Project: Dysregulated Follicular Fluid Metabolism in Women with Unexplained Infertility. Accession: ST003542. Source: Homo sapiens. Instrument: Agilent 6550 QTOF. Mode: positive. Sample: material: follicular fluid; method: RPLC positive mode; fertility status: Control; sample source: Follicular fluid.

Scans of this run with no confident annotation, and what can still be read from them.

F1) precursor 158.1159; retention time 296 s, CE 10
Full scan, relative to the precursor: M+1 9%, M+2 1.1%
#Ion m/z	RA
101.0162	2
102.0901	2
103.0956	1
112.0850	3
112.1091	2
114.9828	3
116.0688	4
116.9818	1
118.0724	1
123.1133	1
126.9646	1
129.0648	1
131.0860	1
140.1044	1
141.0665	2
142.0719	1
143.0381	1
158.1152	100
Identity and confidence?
Tentative composition C8H16NO2+.

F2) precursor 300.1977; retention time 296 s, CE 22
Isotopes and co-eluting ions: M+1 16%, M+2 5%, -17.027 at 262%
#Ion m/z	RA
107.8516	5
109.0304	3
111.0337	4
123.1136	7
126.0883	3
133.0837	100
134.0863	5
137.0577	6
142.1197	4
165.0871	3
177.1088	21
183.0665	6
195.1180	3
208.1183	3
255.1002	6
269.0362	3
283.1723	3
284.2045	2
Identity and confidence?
Tentative composition C12H30NO7+. This ion alone may not settle the call. Some main peaks are unassigned, so the spectrum may be mixed.

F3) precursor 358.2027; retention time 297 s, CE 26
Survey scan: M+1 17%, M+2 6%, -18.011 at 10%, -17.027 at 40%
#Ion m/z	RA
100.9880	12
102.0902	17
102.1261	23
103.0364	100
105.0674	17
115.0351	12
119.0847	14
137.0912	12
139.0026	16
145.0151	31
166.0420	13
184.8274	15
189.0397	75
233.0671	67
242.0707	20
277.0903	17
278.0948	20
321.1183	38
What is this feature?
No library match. No formula scored well. Fragments with one fitting formula: 119.0847 C9H11+, 102.1261 C6H16N+.

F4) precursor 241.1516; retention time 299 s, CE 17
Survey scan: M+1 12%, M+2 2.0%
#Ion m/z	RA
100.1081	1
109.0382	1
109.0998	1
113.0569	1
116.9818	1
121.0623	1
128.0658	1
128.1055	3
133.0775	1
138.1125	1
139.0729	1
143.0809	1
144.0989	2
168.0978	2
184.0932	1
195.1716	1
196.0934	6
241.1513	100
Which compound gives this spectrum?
Tentative composition C12H21N2O3+. This scan alone may not settle the call.

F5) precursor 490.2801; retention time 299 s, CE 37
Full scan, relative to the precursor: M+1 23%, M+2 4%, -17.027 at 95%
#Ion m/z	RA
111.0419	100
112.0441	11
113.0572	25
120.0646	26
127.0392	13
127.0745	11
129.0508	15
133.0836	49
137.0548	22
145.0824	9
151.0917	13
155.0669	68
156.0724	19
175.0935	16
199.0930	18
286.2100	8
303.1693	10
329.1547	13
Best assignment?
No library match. No formula scored well. Fragments with one fitting formula: 127.0745 C7H11O2+, 120.0646 C4H10NO3+.

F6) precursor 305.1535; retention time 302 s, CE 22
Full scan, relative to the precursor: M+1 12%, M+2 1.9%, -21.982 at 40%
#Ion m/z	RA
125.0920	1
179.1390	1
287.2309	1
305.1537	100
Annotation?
Tentative composition C12H26NaO7+. This ion alone may not settle the call.

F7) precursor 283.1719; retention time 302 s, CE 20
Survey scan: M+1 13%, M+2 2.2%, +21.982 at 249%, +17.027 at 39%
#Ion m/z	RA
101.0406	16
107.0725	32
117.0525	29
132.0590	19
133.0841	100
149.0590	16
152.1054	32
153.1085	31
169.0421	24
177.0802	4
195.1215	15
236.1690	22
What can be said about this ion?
Tentative composition C12H27O7+. This scan alone may not settle the call. Some main peaks are unassigned, so the spectrum may be mixed.

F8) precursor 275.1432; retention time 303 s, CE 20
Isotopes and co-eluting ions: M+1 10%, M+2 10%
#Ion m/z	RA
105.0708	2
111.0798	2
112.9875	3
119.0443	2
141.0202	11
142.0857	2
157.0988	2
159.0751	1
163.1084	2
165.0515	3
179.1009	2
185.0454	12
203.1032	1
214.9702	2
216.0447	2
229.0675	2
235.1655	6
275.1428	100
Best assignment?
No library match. No formula scored well. Fragments with one fitting formula: 142.0857 C7H12NO2+, 111.0798 C7H11O+.

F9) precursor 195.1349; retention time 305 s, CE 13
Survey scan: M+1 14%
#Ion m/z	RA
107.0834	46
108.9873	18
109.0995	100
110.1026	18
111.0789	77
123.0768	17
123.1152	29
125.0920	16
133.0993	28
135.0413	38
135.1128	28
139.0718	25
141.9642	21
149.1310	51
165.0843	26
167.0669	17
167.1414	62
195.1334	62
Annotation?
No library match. No formula scored well. Mass differences fit C4H8 to 139.0718. Fragments with one fitting formula: 149.1310 C11H17+, 133.0993 C10H13+, 123.1152 C9H15+, 109.0995 C8H13+.

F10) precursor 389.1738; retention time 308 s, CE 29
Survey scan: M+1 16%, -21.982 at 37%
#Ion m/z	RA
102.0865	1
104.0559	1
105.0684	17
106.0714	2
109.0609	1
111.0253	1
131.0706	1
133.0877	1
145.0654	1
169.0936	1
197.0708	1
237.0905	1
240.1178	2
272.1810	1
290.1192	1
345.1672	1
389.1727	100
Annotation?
Ion C22H27O6+, likely [M+H]+ of C22H26O6; structure open. The selected precursor is its M+2 isotope peak.

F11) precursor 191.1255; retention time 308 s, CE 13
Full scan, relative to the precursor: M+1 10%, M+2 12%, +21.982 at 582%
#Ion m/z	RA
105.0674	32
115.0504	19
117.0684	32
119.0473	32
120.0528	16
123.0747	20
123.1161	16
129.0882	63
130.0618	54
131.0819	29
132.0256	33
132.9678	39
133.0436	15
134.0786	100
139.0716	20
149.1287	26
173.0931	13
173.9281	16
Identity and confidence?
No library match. No formula scored well. Fragments with one fitting formula: 123.1161 C9H15+.

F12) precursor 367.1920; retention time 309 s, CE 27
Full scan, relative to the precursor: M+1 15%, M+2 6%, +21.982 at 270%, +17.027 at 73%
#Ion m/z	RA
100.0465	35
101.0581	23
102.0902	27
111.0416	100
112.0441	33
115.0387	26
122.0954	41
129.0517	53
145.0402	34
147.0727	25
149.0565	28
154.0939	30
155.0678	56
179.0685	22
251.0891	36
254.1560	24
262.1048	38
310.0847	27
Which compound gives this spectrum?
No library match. No formula scored well. Fragments with one fitting formula: 122.0954 C8H12N+, 115.0387 C5H7O3+.

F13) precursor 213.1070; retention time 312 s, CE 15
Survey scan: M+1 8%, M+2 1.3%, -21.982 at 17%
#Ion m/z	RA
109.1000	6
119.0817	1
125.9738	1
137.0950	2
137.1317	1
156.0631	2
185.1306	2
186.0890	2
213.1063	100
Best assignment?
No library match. No formula scored well.

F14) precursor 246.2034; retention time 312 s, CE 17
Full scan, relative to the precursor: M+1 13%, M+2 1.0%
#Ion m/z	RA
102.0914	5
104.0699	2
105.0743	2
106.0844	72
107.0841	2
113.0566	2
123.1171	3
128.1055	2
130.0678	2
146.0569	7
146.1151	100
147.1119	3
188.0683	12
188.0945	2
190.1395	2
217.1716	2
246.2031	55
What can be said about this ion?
The ion is C13H28NO3+. This scan alone may not settle the call.

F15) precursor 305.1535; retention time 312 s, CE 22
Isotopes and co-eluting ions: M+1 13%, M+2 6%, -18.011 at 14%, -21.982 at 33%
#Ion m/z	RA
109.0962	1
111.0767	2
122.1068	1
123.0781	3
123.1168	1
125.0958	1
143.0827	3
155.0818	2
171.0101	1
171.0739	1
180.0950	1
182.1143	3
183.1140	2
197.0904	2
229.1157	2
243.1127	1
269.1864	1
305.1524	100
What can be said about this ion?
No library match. No formula scored well. Fragments with one fitting formula: 125.0958 C8H13O+.

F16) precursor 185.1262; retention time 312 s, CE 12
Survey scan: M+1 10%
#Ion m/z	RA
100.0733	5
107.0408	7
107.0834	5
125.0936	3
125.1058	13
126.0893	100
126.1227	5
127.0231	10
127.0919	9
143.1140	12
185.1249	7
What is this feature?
The ion is C9H17N2O2+. This scan alone may not settle the call.
Structure candidates for C9H16N2O2 [M+H]+, most likely first: 0.41 N-[3-(2-oxopyrrolidin-1-yl)propyl]acetamide, CC(=O)NCCCN1CCCC1=O; 0.59 none of these

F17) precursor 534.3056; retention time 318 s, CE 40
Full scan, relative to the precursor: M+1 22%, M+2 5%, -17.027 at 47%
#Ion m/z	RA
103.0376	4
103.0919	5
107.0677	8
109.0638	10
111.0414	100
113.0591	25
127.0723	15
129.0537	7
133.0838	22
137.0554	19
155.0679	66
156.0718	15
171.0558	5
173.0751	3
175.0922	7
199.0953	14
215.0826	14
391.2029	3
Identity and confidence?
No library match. No formula scored well. Fragments with one fitting formula: 129.0537 C6H9O3+, 113.0591 C6H9O2+.

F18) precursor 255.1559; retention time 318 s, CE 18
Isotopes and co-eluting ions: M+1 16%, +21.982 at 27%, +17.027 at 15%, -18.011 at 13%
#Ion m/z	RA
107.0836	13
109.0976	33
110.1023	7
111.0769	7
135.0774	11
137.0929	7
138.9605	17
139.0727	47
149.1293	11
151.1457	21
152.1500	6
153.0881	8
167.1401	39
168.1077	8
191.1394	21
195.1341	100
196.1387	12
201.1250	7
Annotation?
Tentative composition C14H23O4+. This scan alone may not settle the call. Some main peaks are unassigned, so the spectrum may be mixed.

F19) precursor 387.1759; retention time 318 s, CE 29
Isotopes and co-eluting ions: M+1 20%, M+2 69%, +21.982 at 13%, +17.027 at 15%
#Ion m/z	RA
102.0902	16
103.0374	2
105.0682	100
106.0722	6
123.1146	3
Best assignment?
Ion C22H27O6+, likely [M+H]+ of C22H26O6; structure open.
Structure candidates for C22H26O6 [M+H]+, most likely first: 0.51 Cc1ccc(C2OC3COC(c4ccc(C)cc4)OC3C(C(O)CO)O2)cc1; 0.05 Cc1ccc(C2OCC(C3OC(c4ccc(C)cc4)OC3C(O)CO)O2)cc1; 0.04 Cc1ccc(C2OCC(C(O)C(O)C3COC(c4ccc(C)cc4)O3)O2)cc1; 0.40 none of these

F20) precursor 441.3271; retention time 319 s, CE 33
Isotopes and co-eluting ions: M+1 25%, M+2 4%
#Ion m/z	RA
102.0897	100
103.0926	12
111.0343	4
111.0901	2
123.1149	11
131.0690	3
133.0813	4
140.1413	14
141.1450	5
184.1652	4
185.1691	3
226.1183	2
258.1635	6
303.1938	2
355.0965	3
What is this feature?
Ion C24H45N2O5+, likely [M+H]+ of C24H44N2O5; structure open. Class: Piperidines. This scan alone may not settle the call.
Structure candidates for C24H44N2O5 [M+H]+, most likely first: 0.10 CC1(C)CC(OC(=O)CCC(=O)OC2CC(C)(C)N(CCO)C(C)(C)C2)CC(C)(C)N1 (in silico); 0.90 none of these

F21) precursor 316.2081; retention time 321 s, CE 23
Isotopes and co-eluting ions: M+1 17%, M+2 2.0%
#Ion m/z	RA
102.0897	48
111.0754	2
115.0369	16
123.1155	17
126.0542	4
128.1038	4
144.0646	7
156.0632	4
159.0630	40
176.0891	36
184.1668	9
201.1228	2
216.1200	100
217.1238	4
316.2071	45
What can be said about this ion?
Peaks explained: 216.1200 C10H18NO4+, 102.0897 C5H12NO+. [M+H]+ of C16H29NO5; best candidate, uncertain: COC(=O)CCC(=O)OCCN1C(C)(C)CC(O)CC1(C)C.
Structure candidates for C16H29NO5 [M+H]+, most likely first: 0.63 COC(=O)CCC(=O)OCCN1C(C)(C)CC(O)CC1(C)C; 0.06 C=C(CC(=O)OC)OOCCN1C(C)(C)CC(O)CC1(C)C; 0.03 COC(=O)CCC(=O)OCCN1C(C)(C)CCC(O)C1(C)C; 0.28 none of these

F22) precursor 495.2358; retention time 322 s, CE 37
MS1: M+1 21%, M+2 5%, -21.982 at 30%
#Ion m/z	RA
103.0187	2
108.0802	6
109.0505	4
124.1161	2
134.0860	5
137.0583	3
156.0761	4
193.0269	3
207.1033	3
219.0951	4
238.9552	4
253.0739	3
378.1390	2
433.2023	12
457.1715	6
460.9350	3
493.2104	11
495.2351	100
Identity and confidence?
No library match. No formula scored well. Fragments with one fitting formula: 108.0802 C7H10N+.

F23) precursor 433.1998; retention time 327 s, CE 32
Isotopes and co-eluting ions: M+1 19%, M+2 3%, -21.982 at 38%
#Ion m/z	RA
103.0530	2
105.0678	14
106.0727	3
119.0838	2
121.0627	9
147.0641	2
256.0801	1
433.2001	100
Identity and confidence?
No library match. No formula scored well. Fragments with one fitting formula: 119.0838 C9H11+, 103.0530 C8H7+.

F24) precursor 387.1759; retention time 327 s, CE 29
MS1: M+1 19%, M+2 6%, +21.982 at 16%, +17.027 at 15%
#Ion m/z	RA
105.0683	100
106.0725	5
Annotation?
[M+H]+ of C22H26O6; best candidate, uncertain: Cc1ccc(C2OC3COC(c4ccc(C)cc4)OC3C(C(O)CO)O2)cc1.
Structure candidates for C22H26O6 [M+H]+, most likely first: 0.50 Cc1ccc(C2OC3COC(c4ccc(C)cc4)OC3C(C(O)CO)O2)cc1; 0.05 Cc1ccc(C2OCC(C3OC(c4ccc(C)cc4)OC3C(O)CO)O2)cc1; 0.04 Cc1ccc(C2OCC(C(O)C(O)C3COC(c4ccc(C)cc4)O3)O2)cc1; 0.41 none of these

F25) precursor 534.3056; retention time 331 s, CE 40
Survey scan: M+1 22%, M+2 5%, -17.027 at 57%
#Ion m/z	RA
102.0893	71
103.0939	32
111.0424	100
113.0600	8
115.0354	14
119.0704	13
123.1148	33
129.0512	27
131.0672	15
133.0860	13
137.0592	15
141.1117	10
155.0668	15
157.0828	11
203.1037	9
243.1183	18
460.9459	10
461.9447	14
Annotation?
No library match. No formula scored well. Fragments with one fitting formula: 141.1117 C6H13N4+, 137.0592 C8H9O2+.
